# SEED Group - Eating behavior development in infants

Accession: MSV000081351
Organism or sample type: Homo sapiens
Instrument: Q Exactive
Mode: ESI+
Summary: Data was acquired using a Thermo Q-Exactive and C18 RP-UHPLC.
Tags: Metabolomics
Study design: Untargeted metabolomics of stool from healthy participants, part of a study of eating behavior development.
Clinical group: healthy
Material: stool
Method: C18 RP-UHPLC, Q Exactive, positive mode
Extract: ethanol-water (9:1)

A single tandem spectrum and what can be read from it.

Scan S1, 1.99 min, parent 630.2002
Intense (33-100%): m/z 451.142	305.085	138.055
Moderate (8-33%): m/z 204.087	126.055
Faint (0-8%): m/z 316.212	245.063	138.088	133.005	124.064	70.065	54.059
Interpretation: Low-mass fragments fit 138.055 C7H8NO2+, 126.055 C6H8NO2+, 70.065 C4H8N+. Formula: undetermined. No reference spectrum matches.
